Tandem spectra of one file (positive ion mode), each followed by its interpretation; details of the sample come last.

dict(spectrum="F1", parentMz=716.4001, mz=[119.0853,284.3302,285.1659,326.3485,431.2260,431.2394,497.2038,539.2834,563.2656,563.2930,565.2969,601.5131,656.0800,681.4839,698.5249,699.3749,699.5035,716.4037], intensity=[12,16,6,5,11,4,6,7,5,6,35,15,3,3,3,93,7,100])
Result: Mass differences fit NH3 to 699.3749. By mass alone: 119.0853 C9H11+. Formula candidates: C46H52F2N3O2+ 0.13; C43H53F3N3O3+ 0.09. Observed at 4.2 min.

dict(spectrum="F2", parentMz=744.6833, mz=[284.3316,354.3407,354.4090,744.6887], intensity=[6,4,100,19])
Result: Formula candidates: C48H90NO4+ 0.27. Observed at 4.2 min.

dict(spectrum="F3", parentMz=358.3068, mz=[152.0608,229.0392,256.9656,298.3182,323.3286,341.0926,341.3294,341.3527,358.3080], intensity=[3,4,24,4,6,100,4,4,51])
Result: Tentative composition C22H41NNaO+. This ion alone may not settle the call. Much of the strong signal is not assigned to this ion. Observed at 4.1 min.

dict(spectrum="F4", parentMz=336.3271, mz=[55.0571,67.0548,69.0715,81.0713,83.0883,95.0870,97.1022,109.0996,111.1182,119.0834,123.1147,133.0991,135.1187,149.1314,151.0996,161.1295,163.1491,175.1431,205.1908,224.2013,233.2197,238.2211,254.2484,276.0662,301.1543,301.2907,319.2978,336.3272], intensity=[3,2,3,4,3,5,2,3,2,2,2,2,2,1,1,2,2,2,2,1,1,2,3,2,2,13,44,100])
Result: Mass differences fit H2O + NH3 to 301.2907. Composition C22H42NO+; not identified further. This scan alone may not settle the call. Confidence 0.94. Observed at 4.1 min.

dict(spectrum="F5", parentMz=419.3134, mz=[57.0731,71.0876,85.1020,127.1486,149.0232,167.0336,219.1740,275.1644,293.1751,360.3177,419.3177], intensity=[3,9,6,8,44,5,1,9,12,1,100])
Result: Likely Diisononyl phthalate, CC(C)CCCCCCOC(=O)c1ccccc1C(=O)OCCCCCCC(C)C or a close isomer (C26H42O4, [M+H]+). Likely class: Benzene and substituted derivatives. Confidence 0.76. Observed at 4.4 min.
Chance of each structure for C26H42O4 [M+H]+: Diisononyl phthalate, CC(C)CCCCCCOC(=O)c1ccccc1C(=O)OCCCCCCC(C)C 0.76; Bis(3,5,5-trimethylhexyl) phthalate, CC(CCOC(=O)c1ccccc1C(=O)OCCC(C)CC(C)(C)C)CC(C)(C)C 0.08; something else 0.16

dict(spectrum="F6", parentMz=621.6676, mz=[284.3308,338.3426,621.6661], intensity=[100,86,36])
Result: Formula candidates: C41H85N2O+ 0.70. Top candidate: [M+H]+ of C41H84N2O. Observed at 4.2 min.

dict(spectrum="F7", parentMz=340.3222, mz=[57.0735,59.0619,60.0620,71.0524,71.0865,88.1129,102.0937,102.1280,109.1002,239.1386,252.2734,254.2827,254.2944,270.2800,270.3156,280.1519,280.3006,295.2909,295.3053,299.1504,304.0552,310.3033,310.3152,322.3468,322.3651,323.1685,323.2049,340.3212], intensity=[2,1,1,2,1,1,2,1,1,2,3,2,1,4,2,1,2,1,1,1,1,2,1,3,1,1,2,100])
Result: Mass differences fit C2H4O2 to 280.3006. Tentative composition C21H42NO2+. This scan alone may not settle the call. Observed at 4.0 min.

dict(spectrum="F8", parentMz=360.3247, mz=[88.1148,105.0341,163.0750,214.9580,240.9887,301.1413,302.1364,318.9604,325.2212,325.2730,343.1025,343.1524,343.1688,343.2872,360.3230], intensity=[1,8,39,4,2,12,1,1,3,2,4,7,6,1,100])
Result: Composition C22H43NNaO+; not identified further. This ion alone may not settle the call. Observed at 4.1 min.

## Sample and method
Organism or sample type: Mus musculus
This injection: treatment: high-fat diet plus streptozotocin; material: dorsal root ganglia; time: 24 weeks of age; strain: C57BL/6
Dataset: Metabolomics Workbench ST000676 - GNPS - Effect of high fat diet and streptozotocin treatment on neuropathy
